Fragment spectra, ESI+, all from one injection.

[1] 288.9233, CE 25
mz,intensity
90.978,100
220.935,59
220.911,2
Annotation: Reads as inorganic or metal-containing ion. (p = 0.80). Retention 233 s.

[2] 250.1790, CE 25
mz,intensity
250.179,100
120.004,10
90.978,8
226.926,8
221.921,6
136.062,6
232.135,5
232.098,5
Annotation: Ion formula C13H25NNaO2+; adduct and structure open. Another ion of the same compound would help confirm this. Retention 232 s.

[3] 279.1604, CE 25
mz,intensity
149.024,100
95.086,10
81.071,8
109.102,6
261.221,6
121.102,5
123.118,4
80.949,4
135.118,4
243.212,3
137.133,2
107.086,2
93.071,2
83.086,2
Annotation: Ion C16H23O4+, likely [M+H]+ of C16H22O4; structure open. Class: Benzene and substituted derivatives. (p = 0.96) The spectrum may be mixed. Retention 232 s.
Structure candidates for C16H22O4 [M+H]+, most likely first: Dibutyl phthalate, CCCCOC(=O)c1ccccc1C(=O)OCCCC: 0.30 | Diisobutyl phthalate, CC(C)COC(=O)c1ccccc1C(=O)OCC(C)C: 0.06 | something else: 0.64
Fragment ions: 149.024 C8H5O3+ | 109.102 C8H13+ | 95.086 C7H11+ | 81.071 C6H9+

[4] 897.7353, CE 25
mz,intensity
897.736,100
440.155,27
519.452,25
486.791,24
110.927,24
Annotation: Ion formula probably C55H102KO6+. Another ion of the same compound would help confirm this. Retention 232 s.

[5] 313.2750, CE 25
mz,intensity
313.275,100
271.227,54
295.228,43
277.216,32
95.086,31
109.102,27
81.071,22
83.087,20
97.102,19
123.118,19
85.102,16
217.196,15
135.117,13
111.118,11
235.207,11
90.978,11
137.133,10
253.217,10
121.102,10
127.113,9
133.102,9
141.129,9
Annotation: Ion formula C19H37O3+; adduct and structure open. May be an in-source fragment. (p = 0.99). Retention 233 s.
Fragment ions: 313.275 C19H37O3+ (precursor) | 253.217 C16H29O2+ | 235.207 C16H27O+ | 141.129 C9H17O+ | 137.133 C10H17+ | 135.117 C10H15+ | 133.102 C10H13+ | 127.113 C8H15O+ | 123.118 C9H15+ | 111.118 C8H15+ | 109.102 C8H13+ | 97.102 C7H13+ | 95.086 C7H11+ | 85.102 C6H13+ | 83.087 C6H11+ | 81.071 C6H9+

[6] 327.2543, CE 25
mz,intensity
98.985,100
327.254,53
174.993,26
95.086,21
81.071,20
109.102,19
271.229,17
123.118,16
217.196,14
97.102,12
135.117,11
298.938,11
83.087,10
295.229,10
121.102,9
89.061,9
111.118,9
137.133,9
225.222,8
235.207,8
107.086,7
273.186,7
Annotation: Ion formula C19H35O4+; adduct and structure open. This scan alone may not settle the call. (p = 0.95). Retention 233 s.
Fragment ions: 327.254 C19H35O4+ (precursor) | 295.229 C18H31O3+ | 271.229 C16H31O3+ | 235.207 C16H27O+ | 217.196 C16H25+ | 137.133 C10H17+ | 135.117 C10H15+ | 123.118 C9H15+ | 111.118 C8H15+ | 109.102 C8H13+ | 107.086 C8H11+ | 97.102 C7H13+ | 95.086 C7H11+ | 83.087 C6H11+ | 81.071 C6H9+

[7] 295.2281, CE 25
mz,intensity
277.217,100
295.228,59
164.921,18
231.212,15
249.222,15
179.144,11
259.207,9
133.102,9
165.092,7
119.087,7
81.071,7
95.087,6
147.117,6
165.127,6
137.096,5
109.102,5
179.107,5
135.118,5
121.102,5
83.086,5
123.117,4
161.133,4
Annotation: Ion C18H31O3+, likely [M+H]+ of C18H30O3; structure open. Retention 232 s.

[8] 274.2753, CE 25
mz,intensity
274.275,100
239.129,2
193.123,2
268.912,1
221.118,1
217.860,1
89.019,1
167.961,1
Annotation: Ion formula probably C16H36NO2+. Retention 232 s.

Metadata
Species: Mus musculus
MS platform: Thermo Q Exactive Plus Orbitrap
Treatment: high-fat diet
Genotype: LBP overexpression knock-in (LBP KI/KI)
Material: liver
Method: positive mode, reversed phase C18
Time: 16 weeks
Sample metadata: chromatography: Reversed phase; ACQUITY UPLC CSH C18 (100 x 2.1mm,1.7um)
Title: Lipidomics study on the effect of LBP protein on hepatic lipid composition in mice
